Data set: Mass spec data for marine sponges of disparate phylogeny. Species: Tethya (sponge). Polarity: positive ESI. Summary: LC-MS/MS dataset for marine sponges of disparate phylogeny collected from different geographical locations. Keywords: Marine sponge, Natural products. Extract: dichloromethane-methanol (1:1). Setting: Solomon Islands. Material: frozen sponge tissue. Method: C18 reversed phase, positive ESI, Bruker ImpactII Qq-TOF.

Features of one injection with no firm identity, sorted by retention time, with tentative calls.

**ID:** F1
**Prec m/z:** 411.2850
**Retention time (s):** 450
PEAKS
85.0889,25
95.0856,21
97.0648,339 "C6H9O+"
98.0683,28
100.1121,1000 "C6H14N+"
101.1157,64
153.0903,35
170.1170,787 "C9H16NO2+"
171.1202,75
266.1742,776 "C15H24NO3+"
267.1779,132
383.7785,95
384.2802,33
411.2846,301 "C22H39N2O5+ precursor"
-> Ion formula probably C22H39N2O5+.

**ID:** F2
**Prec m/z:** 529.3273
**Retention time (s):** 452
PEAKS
122.0962,61 "C8H12N+"
358.2737,1000 "C23H36NO2+"
359.2762,261
360.2815,37
526.3124,115
527.3159,70
529.3267,672 "C30H45N2O6+ precursor"
-> Ion C30H45N2O6+, likely [M+H]+ of C30H44N2O6; structure open. A better scan would help confirm this.

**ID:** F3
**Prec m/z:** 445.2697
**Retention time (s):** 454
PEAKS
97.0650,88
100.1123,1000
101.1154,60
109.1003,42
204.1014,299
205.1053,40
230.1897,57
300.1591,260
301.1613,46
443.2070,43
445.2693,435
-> Ion formula probably C28H38NaO3+. This ion alone may not settle the call. Some main peaks are unassigned, so the spectrum may be mixed.

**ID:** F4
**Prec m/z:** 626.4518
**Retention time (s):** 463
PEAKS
157.1700,42 "C9H21N2+"
180.0877,74 "C6H14NO5+"
608.4432,158 "C37H58N3O4+ loss of H2O"
609.4465,80
610.4572,78
623.0308,97
626.4527,1000 "C37H60N3O5+ precursor"
-> Ion C37H60N3O5+, likely [M+H]+ of C37H59N3O5; structure open.
Ranked candidates for C37H59N3O5 [M+H]+: 38% CCCCCC1C=CC(CCCCCC(C(=O)O)C(O)CCC2(O)CC(CC3=CCNC(N)=C3)CC2Cc2ccc[nH]2)C(O)C1; 7% CCCCCC1C=CC(CCCCCC(C(=O)O)C(O)C2C=CC3C(Cc4ccnc(N)c4)C(CNCC)CC3(O)C2)C(O)C1; 55% something else

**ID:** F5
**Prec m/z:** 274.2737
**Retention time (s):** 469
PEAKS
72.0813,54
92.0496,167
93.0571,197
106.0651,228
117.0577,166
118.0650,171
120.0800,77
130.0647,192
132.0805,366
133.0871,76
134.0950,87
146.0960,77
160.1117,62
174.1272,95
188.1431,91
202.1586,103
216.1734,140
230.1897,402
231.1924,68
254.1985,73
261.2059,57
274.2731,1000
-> Ion formula probably C16H36NO2+. A better scan would help confirm this.

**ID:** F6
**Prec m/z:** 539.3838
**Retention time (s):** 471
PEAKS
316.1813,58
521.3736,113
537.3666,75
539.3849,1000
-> Ion formula probably C33H51N2O4+. A better scan would help confirm this.

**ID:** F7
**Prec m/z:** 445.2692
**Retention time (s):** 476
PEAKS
83.0493,95 "C5H7O+"
133.0885,45
148.1113,1000 "C10H14N+"
149.1149,97
153.0907,24
170.1168,560 "C9H16NO2+"
171.1201,58
252.1585,478 "C14H22NO3+"
253.1615,76
442.2951,22
445.2686,506 "C25H37N2O5+ precursor"
-> Ion formula probably C25H37N2O5+.

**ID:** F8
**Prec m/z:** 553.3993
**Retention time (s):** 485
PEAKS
137.1324,36
230.1883,28 "C16H24N+"
286.2158,39 "C19H28NO+"
304.2263,37 "C19H30NO2+"
307.2733,31 "C19H35N2O+"
314.2813,41
453.3110,29
535.3880,122 "C34H51N2O3+ loss of H2O"
536.3916,53
553.3998,1000 "C34H53N2O4+ precursor"
-> Ion formula probably C34H53N2O4+.

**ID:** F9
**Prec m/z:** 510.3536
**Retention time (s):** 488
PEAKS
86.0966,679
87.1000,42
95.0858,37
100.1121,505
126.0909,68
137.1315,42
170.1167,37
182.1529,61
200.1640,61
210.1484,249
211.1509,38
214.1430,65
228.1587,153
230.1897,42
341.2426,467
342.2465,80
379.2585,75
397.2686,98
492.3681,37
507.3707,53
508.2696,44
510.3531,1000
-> By mass alone: 100.1121 C6H14N+, 95.0858 C7H11+, 86.0966 C5H12N+. Candidate ion formulas, none certain: C27H48N3O6+ (score 0.14, explains 83%).

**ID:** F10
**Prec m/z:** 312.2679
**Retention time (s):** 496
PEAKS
72.0814,52 "C4H10N+"
81.0704,116 "C6H9+"
84.0810,155 "C5H10N+"
86.0968,183 "C5H12N+"
92.0497,37 "C6H6N+"
93.0568,44
93.0697,36 "C7H9+"
95.0857,217 "C7H11+"
106.0651,69 "C7H8N+"
109.1015,68 "C8H13+"
112.1118,201 "C7H14N+"
123.1163,39
132.0805,68 "C9H10N+"
137.1322,351
157.1694,83
230.1902,142 "C16H24N+ loss of C6H10"
278.7451,271
279.2473,68
291.7521,82
292.2543,39
310.2385,50
312.2681,1000 "C22H34N+ precursor"
-> Ion formula probably C22H34N+.

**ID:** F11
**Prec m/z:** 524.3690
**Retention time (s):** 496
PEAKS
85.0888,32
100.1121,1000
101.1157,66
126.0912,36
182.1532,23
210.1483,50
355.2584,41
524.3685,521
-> By mass alone: 100.1121 C6H14N+. Candidate ion formulas, none certain: C26H55NO7P+ (score 0.25, explains 90%); C28H50N3O6+ (score 0.14, explains 90%).

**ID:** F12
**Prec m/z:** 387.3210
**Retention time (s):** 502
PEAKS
70.0657,320 "C4H8N+"
83.0859,61 "C6H11+"
95.0858,83 "C7H11+"
107.0853,68 "C8H11+"
109.1008,103 "C8H13+"
115.0865,1000 "C5H11N2O+"
116.0705,252 "C5H10NO2+"
121.1013,61
132.0807,65 "C9H10N+"
133.0986,64
137.1328,92
142.1225,79 "C8H16NO+"
156.1376,93 "C9H18NO+"
170.1532,73 "C10H20NO+"
226.2160,822 "C14H28NO+"
227.2191,151
230.1898,125
351.3005,166 "C21H39N2O2+ loss of 2 H2O"
369.2791,89
369.3105,435 "C21H41N2O3+ loss of H2O"
370.3120,113
387.3211,897 "C21H43N2O4+ precursor"
-> Tentatively 3-hydroxyhexadecanoyl ornithine, CCCCCCCCCCCCCC(O)CC(=O)NC(CCCN)C(=O)O or a related isomer (C21H42N2O4, [M+H]+).
Ranked candidates for C21H42N2O4 [M+H]+: 27% 3-hydroxyhexadecanoyl ornithine, CCCCCCCCCCCCCC(O)CC(=O)NC(CCCN)C(=O)O; 73% something else

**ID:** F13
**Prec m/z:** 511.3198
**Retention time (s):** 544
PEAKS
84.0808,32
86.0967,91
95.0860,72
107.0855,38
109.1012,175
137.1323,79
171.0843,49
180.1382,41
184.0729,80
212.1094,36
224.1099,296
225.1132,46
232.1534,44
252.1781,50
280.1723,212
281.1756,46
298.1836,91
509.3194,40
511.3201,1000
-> By mass alone: 109.1012 C8H13+, 107.0855 C8H11+, 95.0860 C7H11+, 86.0967 C5H12N+, 84.0808 C5H10N+. Candidate ion formulas, none certain: C27H47N2O5S+ (score 0.33, explains 96%).

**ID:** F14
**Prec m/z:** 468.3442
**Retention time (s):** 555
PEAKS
86.0964,132 "C5H12N+"
95.0853,44 "C7H11+"
104.1068,703 "C5H14NO+"
105.1102,43
107.0857,26
109.1015,30 "C8H13+"
124.9993,164 "C2H6O4P+"
137.1318,24
166.0619,46 "C5H13NO3P+"
184.0725,322 "C5H15NO4P+"
325.2724,36 "C20H37O3+"
466.2038,26
468.3437,1000 "C23H51NO6P+ precursor"
-> Likely the lipid LPC O-15:0 (C23H50NO6P, [M+H]+).

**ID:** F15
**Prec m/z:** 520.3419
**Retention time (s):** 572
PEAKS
95.0849,53 "C7H11+"
99.0439,37 "C5H7O2+"
105.0697,30 "C8H9+"
107.0844,36 "C8H11+"
109.1006,40 "C8H13+"
119.0848,26 "C9H11+"
121.1009,57
135.1159,42
137.0592,28 "C8H9O2+"
137.1313,31
177.1632,51 "C13H21+"
180.0870,112
230.0793,117
244.0953,48
260.0907,86
486.3425,60
487.3437,29
518.3242,28
518.3677,89
520.3409,1000 "C26H51NO7P+ precursor"
-> Ion C26H51NO7P+, likely [M+H]+ of C26H50NO7P; structure open. A better scan would help confirm this.
